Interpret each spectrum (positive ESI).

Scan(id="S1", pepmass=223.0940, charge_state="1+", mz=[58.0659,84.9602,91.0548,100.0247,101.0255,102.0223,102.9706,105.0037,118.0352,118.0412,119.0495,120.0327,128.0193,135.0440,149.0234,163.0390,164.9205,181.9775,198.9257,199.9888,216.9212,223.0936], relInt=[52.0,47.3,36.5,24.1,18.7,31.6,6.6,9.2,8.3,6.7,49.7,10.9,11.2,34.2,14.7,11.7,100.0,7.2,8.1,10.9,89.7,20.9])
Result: Unassigned. The spectrum may be mixed. Eluted at 1.3 min. CE 50.

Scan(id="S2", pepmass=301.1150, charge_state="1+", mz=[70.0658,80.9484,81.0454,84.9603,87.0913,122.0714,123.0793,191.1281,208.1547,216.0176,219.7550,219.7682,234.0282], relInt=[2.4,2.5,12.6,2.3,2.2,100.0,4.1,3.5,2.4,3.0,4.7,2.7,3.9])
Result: No annotation. Eluted at 1.3 min. CE 50.

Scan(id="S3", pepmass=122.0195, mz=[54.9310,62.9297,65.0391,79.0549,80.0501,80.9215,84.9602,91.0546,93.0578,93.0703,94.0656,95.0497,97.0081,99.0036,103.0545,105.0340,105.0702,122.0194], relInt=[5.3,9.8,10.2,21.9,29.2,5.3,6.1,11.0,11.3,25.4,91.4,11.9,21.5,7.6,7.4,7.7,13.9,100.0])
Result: Unknown. The spectrum may be mixed. Eluted at 1.3 min. CE 50.

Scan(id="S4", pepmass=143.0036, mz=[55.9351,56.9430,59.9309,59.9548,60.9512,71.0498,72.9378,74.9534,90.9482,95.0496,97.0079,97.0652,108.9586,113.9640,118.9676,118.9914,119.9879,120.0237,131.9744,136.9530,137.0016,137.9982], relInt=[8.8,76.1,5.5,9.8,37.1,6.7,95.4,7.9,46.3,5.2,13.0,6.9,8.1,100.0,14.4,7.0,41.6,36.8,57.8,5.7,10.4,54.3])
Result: Reads as inorganic or metal-containing ion. Confidence 0.80. The spectrum may be mixed. Eluted at 1.3 min. CE 50.

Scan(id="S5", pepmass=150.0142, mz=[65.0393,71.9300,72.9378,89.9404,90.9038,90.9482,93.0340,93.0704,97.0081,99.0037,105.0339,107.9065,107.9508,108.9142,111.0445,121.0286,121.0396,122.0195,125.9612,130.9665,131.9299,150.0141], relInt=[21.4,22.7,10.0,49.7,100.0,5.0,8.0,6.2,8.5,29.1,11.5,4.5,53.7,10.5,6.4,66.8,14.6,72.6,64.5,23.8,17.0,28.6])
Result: Reads as inorganic or metal-containing ion. Confidence 0.80. The spectrum may be mixed. Eluted at 1.3 min. CE 50.

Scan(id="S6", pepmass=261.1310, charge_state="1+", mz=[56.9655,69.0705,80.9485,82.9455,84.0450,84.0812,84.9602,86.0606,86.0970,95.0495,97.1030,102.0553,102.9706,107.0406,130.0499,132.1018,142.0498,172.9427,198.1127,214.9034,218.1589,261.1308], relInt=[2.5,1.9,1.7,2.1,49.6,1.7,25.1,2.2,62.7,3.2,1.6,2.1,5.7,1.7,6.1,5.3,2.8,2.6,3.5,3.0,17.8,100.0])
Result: No annotation. Eluted at 1.3 min. CE 50.

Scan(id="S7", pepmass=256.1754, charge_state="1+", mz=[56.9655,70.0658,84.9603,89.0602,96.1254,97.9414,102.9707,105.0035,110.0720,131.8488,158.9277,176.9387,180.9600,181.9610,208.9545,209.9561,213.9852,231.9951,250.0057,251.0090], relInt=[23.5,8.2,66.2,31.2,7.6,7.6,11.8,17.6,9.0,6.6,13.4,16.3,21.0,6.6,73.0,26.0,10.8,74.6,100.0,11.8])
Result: Ion formula C10H26NO6+; adduct and structure open. Another ion of the same compound would help confirm this. Some main peaks are unassigned, so the spectrum may be mixed. Eluted at 1.3 min. CE 50.

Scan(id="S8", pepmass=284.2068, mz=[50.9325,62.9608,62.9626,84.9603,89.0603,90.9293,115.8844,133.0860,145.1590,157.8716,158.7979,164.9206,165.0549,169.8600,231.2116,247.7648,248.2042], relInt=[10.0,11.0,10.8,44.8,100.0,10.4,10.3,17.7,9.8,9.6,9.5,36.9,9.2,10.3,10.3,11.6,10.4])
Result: Ion formula C12H30NO6+; adduct and structure open. A better scan would help confirm this. Some main peaks are unassigned, so the spectrum may be mixed. Eluted at 1.3 min. CE 50.

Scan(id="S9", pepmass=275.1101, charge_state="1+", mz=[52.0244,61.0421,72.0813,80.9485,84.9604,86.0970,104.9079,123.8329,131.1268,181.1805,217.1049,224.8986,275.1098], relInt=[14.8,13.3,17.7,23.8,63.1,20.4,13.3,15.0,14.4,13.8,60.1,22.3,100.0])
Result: Not annotated. Eluted at 1.3 min. CE 50.

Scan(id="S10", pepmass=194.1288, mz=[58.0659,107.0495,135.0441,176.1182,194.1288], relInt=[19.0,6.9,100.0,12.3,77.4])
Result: Best ion formula, uncertain: C10H16N3O+. The call may need more than this one scan. The spectrum may be mixed. Eluted at 1.3 min. CE 50.

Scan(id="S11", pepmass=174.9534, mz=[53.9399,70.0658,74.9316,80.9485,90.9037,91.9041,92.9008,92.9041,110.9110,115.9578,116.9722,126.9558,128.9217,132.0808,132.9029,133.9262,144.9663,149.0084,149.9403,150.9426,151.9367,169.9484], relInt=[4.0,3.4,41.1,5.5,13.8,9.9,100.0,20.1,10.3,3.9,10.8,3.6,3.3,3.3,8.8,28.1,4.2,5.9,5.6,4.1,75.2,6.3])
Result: Reads as inorganic or metal-containing ion. Confidence 0.80. Eluted at 1.4 min. CE 50.

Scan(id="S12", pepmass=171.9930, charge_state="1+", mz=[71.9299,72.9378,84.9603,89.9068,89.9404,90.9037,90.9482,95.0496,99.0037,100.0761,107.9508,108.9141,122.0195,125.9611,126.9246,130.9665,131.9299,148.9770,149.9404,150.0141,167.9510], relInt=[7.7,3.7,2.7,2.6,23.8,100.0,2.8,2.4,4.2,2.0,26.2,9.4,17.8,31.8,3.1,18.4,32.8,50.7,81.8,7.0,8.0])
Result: Reads as inorganic or metal-containing ion. Confidence 0.80. Eluted at 1.4 min. CE 50.

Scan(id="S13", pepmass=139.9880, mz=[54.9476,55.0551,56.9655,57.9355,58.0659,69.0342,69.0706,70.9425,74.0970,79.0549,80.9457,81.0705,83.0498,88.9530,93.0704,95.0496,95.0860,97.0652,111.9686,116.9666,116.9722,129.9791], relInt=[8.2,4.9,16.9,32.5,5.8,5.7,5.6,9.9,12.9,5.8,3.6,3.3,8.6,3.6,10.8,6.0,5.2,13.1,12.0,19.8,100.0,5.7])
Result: No confident match or formula. Eluted at 1.4 min. CE 50.

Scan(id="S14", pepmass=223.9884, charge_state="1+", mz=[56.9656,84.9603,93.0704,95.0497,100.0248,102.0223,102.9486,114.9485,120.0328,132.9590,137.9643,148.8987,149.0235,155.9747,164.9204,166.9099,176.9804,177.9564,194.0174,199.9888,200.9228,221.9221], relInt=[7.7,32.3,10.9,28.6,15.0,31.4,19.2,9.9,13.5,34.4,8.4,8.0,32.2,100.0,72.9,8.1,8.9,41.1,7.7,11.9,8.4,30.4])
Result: Reads as inorganic or metal-containing ion. Confidence 0.65. Eluted at 1.4 min. CE 50.

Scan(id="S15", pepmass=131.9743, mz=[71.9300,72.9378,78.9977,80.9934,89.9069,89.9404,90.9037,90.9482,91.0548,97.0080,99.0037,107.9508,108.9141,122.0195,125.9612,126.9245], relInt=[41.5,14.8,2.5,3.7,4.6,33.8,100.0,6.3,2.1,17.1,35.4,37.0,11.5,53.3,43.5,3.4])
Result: Reads as inorganic or metal-containing ion. Confidence 0.80. Eluted at 1.4 min. CE 50.

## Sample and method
Instrument: Thermo Q Exactive HF hybrid Orbitrap
Run type: pooled QC
This injection: material: Phytoplankton
Dataset: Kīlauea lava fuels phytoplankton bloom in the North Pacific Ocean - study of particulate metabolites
